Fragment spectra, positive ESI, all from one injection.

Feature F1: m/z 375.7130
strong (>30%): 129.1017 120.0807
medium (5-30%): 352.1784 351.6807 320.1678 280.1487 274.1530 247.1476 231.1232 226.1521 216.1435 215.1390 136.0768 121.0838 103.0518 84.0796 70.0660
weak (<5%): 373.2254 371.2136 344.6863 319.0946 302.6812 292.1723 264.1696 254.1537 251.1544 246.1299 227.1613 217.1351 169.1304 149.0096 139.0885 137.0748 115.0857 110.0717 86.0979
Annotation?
Small ions: 120.0807 C8H10N+, 84.0796 C5H10N+, 70.0660 C4H8N+. Often a marker: 120.0807 (phenylalanine immonium); isomers are possible. No formula scored well. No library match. RT = 3.7 min

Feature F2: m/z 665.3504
strong (>30%): 622.0287 277.1533 [C15H21N2O3+] 260.1606 249.1594 [C14H21N2O2+] 243.1332 242.1496 [C11H20N3O3+] 240.0973 [C10H14N3O4+] 136.0747 [C8H10NO+]
medium (5-30%): 665.3514 [C31H49N6O10+ (precursor)] 623.0323 535.2594 [C27H39N2O9+ loss of C4H10N4O] 534.2532 [C25H36N5O8+ loss of C6H13NO2] 423.2227 407.1975 [C15H29N5O8+•] 406.1965 [C20H28N3O6+] 389.2043 372.1782 [C21H26NO5+] 371.1934 354.1659 [C16H24N3O6+] 278.1571 258.1076 [C10H16N3O5+] 250.1624 244.1371 241.0877 215.1385 [C10H19N2O3+] 212.1015 [C9H14N3O3+] 197.1242 [C5H17N4O4+] 147.0759 [C5H11N2O3+] 132.1010 [C6H14NO2+] 129.0647 [C5H9N2O2+] 102.0541 [C4H8NO2+] 86.0965 [C5H12N+]
weak (<5%): 485.2657 373.1781 259.1086 137.0792
Annotation?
Likely formula C31H48N6O10 ([M+H]+, ion C31H49N6O10+). Likely class: Carboxylic acids and derivatives. RT = 3.7 min.
Structure candidates for C31H48N6O10 [M+H]+, most likely first: CC(C)CC(NC(=O)C(CCC(N)=O)NC(=O)C(CCC(=O)O)NC(=O)C(CC(C)C)NC(=O)C(N)Cc1ccc(O)cc1)C(=O)O (in silico), p=7%; CCC(C)C(NC(=O)C(CCC(N)=O)NC(=O)C(CCC(=O)O)NC(=O)C(CC(C)C)NC(=O)C(N)Cc1ccc(O)cc1)C(=O)O (in silico), p=4%; CCC(C)C(NC(=O)C(N)Cc1ccc(O)cc1)C(=O)NC(CCC(=O)O)C(=O)NC(CCC(N)=O)C(=O)NC(CC(C)C)C(=O)O (in silico), p=3%; other, p=86%

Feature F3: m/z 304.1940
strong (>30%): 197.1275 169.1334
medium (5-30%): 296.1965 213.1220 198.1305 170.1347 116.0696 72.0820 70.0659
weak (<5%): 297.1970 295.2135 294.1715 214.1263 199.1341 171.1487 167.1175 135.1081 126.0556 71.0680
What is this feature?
Small ions: 116.0696 C5H10NO2+, 70.0659 C4H8N+. Often a marker: 70.0659 (proline immonium); isomers are possible. No formula scored well. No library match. RT = 3.6 min

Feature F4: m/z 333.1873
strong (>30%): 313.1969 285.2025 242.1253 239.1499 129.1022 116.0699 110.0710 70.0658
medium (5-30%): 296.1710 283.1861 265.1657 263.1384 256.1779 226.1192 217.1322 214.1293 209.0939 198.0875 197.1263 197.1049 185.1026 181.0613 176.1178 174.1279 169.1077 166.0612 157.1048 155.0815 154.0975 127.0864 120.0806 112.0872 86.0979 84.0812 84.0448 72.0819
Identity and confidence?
Small ions: 129.1022 C6H13N2O+, 120.0806 C8H10N+, 116.0699 C5H10NO2+, 84.0812 C5H10N+, 84.0448 C4H6NO+, 70.0658 C4H8N+. Often a marker: 120.0806 (phenylalanine immonium), 70.0658 (proline immonium); isomers are possible. No formula scored well. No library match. RT = 3.5 min

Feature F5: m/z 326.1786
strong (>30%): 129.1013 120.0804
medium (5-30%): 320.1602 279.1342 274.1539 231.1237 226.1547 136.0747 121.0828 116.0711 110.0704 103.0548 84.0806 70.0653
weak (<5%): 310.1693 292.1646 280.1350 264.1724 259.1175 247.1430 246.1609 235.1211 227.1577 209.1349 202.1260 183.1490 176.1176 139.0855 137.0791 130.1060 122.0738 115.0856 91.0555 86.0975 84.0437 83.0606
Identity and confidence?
Small ions: 120.0804 C8H10N+, 116.0711 C5H10NO2+, 110.0704 C5H8N3+, 103.0548 C8H7+, 84.0806 C5H10N+, 70.0653 C4H8N+. Often a marker: 120.0804 (phenylalanine immonium); isomers are possible. No formula scored well. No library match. RT = 3.4 min

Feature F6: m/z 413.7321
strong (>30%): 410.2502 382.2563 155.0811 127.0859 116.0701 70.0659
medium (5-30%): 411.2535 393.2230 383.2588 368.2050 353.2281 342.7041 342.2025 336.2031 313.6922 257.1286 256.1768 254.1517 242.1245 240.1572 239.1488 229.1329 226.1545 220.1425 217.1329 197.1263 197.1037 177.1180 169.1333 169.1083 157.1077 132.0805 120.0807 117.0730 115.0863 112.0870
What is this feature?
Small ions: 132.0805 C9H10N+, 120.0807 C8H10N+, 116.0701 C5H10NO2+, 115.0863 C5H11N2O+, 70.0659 C4H8N+. Often a marker: 70.0659 (proline immonium); isomers are possible. No formula scored well. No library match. RT = 3.7 min

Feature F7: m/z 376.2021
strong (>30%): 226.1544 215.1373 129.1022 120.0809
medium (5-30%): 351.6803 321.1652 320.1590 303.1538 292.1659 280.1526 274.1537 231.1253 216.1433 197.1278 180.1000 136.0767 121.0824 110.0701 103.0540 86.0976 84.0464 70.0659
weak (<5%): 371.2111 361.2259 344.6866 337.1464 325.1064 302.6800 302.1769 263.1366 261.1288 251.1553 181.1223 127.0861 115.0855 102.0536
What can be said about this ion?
Small ions: 129.1022 C6H13N2O+, 120.0809 C8H10N+, 103.0540 C8H7+, 70.0659 C4H8N+. Often a marker: 120.0809 (phenylalanine immonium); isomers are possible. No formula scored well. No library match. RT = 3.7 min

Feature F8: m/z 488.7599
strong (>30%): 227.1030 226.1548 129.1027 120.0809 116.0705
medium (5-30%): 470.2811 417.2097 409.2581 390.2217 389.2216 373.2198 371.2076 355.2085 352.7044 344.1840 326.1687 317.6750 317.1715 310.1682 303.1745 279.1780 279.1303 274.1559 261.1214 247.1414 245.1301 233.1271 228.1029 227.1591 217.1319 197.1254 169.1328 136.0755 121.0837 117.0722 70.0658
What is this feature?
Small ions: 129.1027 C6H13N2O+, 120.0809 C8H10N+, 116.0705 C5H10NO2+, 70.0658 C4H8N+. Often a marker: 120.0809 (phenylalanine immonium), 70.0658 (proline immonium); isomers are possible. No formula scored well. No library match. RT = 3.8 min

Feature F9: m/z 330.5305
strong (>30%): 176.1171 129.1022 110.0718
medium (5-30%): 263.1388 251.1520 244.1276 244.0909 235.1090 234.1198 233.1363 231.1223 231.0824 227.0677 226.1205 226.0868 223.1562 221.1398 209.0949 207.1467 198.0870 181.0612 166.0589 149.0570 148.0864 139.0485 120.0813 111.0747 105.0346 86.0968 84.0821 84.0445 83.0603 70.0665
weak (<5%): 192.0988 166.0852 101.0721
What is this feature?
Small ions: 129.1022 C6H13N2O+, 120.0813 C8H10N+, 86.0968 C5H12N+, 84.0445 C4H6NO+, 83.0603 C4H7N2+. Often a marker: 86.0968 (leucine or isoleucine immonium); isomers are possible. No formula scored well. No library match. RT = 3.5 min

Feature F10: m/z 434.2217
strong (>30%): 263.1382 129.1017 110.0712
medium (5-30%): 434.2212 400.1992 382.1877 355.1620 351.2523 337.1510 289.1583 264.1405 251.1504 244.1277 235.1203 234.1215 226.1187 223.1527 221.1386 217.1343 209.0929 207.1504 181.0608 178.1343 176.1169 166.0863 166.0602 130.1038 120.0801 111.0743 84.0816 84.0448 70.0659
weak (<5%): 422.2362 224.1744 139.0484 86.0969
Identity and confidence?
Small ions: 120.0801 C8H10N+, 84.0448 C4H6NO+, 70.0659 C4H8N+. Often a marker: 120.0801 (phenylalanine immonium), 70.0659 (proline immonium); isomers are possible. No formula scored well. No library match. RT = 3.6 min

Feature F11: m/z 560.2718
strong (>30%): 245.1121 [C10H17N2O5+] 169.0962 [C8H13N2O2+]
medium (5-30%): 560.2773 392.1842 [C24H26NO4+ loss of C3H12N4O4] 316.1650 [C17H22N3O3+] 246.1152 217.1347 156.1382 [C9H18NO+] 141.1010 [C7H13N2O+] 120.0793 [C8H10N+]
weak (<5%): 393.1845 317.1685 298.1568 [C22H20N+] 268.1380 245.0540 227.1001 170.1004 142.1027 70.0621
Identity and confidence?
[M+H]+ of C27H37N5O8; probably CC(N)C(=O)N1CCCC1C(=O)NC(Cc1ccccc1)C(=O)N1CCCC1C(=O)NC(CCC(=O)O)C(=O)O or a near isomer. Likely class: Polypeptides. RT = 3.5 min.
Structure candidates for C27H37N5O8 [M+H]+, most likely first: CC(N)C(=O)N1CCCC1C(=O)NC(Cc1ccccc1)C(=O)N1CCCC1C(=O)NC(CCC(=O)O)C(=O)O, p=78%; other, p=22%

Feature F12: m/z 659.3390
strong (>30%): 245.1138
medium (5-30%): 490.2393 489.2357 392.1800 [C19H26N3O6+] 387.2372 268.1655 [C13H22N3O3+] 246.1155 217.1327 [C13H17N2O+] 171.1116 [C8H15N2O2+]
weak (<5%): 657.3102 561.2787 560.2720 443.2314 415.2346 393.1801 388.2415 344.1917 342.1767 317.1682 316.1622 296.1613 273.1601 269.1670 245.1637 240.1700 227.1067 218.1389 169.0965 148.0596 143.1198 120.0818 70.0657
Which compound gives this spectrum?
[M+H]+ of C32H46N6O9; probably CC(NC(=O)C(N)C(C)C)C(=O)N1CCCC1C(=O)NC(Cc1ccccc1)C(=O)N1CCCC1C(=O)NC(CCC(=O)O)C(=O)O or a near isomer. Likely class: Carboxylic acids and derivatives. RT = 3.7 min.
Structure candidates for C32H46N6O9 [M+H]+, most likely first: CC(NC(=O)C(N)C(C)C)C(=O)N1CCCC1C(=O)NC(Cc1ccccc1)C(=O)N1CCCC1C(=O)NC(CCC(=O)O)C(=O)O, p=80%; other, p=20%

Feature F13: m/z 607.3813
strong (>30%): 395.2653 296.1966 [C15H26N3O3+] 213.1229 [C10H17N2O3+] 197.1281 [C10H17N2O2+]
medium (5-30%): 607.3812 [C30H51N6O7+ (precursor)] 396.2681 367.2706 312.1915 [C15H26N3O4+] 297.1994 214.1262 198.1311 169.1332 [C9H17N2O+]
weak (<5%): 493.3210 492.3174 [C25H42N5O5+ loss of C5H9NO2] 464.3248 397.2706 393.2493 368.2737 313.1957 298.2038 294.1812 268.2012 215.1282 199.1410 171.1488 170.1358 116.0704 [C5H10NO2+] 70.0659
What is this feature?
[M+H]+ of C30H50N6O7; a weak lead is CC(C)C(NC(=O)C1CCCN1)C(=O)NC(C(=O)NC(C(=O)N1CCCC1C(=O)N1CCCC1C(=O)O)C(C)C)C(C)C or something close to it. Likely class: Polypeptides. RT = 3.6 min.
Structure candidates for C30H50N6O7 [M+H]+, most likely first: CC(C)C(NC(=O)C1CCCN1)C(=O)NC(C(=O)NC(C(=O)N1CCCC1C(=O)N1CCCC1C(=O)O)C(C)C)C(C)C, p=65%; CC(C)C(N)C(=O)N1CCCC1C(=O)NC(C(=O)NC(C(=O)N1CCCC1C(=O)N1CCCC1C(=O)O)C(C)C)C(C)C (in silico), p=4%; other, p=31%

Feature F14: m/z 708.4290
strong (>30%): 496.3124 397.2447 298.1758 213.1224 [C10H17N2O3+]
medium (5-30%): 708.4285 [C34H58N7O9+ (precursor)] 497.3156 478.3032 [C24H40N5O5+] 468.3189 398.2477 395.2653 379.2338 369.2488 312.1906 299.1779 296.1971 280.1667 214.1261 199.1074 [C9H15N2O3+] 197.1279 [C10H17N2O2+] 171.1126 [C8H15N2O2+] 169.1328 [C9H17N2O+]
weak (<5%): 593.3627 498.3218 479.3066 469.3205 399.2482 396.2654 370.2551 367.2718 300.1869 297.2027 270.1782 199.1414 171.1488 116.0715 72.0817
What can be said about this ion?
[M+H]+ of C34H57N7O9; probably CC(C)C(NC(=O)C(NC(=O)C1CCCN1C(=O)C(N)C(C)O)C(C)C)C(=O)NC(C(=O)N1CCCC1C(=O)N1CCCC1C(=O)O)C(C)C or a near isomer. Likely class: Polypeptides. RT = 3.7 min.
Structure candidates for C34H57N7O9 [M+H]+, most likely first: CC(C)C(NC(=O)C(NC(=O)C1CCCN1C(=O)C(N)C(C)O)C(C)C)C(=O)NC(C(=O)N1CCCC1C(=O)N1CCCC1C(=O)O)C(C)C, p=79%; other, p=21%

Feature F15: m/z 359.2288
strong (>30%): 200.1390 [C9H18N3O2+ loss of C7H13NO3] 183.1132 [C9H15N2O2+ loss of C7H16N2O3] 155.1185 141.1004 132.1020 [C6H14NO2+] 86.0958 [C5H12N+]
medium (5-30%): 325.1736 283.1627 [C14H23N2O4+ loss of C2H8N2O] 279.1679 [C15H23N2O3+ loss of CH8N2O2] 245.1911 228.1347 227.1764 199.1023 [C4H15N4O5+ loss of C12H16] 171.1126 [C8H15N2O2+ loss of C8H16N2O3] 166.0853 [C9H12NO2+ loss of C7H19N3O3] 140.1036 138.0922 136.0752 [C8H10NO+] 120.0815 113.1034 110.0259 98.0246 87.0532
Best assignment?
Likely formula C16H30N4O5 ([M+H]+, ion C16H31N4O5+). Likely class: Polypeptides. RT = 3.5 min.
Structure candidates for C16H30N4O5 [M+H]+, most likely first: Asn-Leu-Leu, CC(C)CC(NC(=O)C(CC(C)C)NC(=O)C(N)CC(N)=O)C(=O)O, p=30%; other, p=70%

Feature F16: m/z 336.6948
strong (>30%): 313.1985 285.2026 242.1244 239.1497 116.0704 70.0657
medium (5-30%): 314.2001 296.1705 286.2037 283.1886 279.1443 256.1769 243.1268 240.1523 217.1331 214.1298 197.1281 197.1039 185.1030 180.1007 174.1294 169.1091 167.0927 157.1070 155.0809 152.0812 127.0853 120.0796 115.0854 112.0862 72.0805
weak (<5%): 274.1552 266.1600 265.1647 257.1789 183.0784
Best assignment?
Small ions: 116.0704 C5H10NO2+, 115.0854 C5H11N2O+, 72.0805 C4H10N+, 70.0657 C4H8N+. Often a marker: 70.0657 (proline immonium); isomers are possible. No formula scored well. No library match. RT = 3.5 min

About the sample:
Source given for the study: food metagenome
Acquired on: maXis
Method: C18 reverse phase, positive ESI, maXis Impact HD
Material: food
Extract: ethanol-water
Data set: GFOP - Food - Plate1-26;28
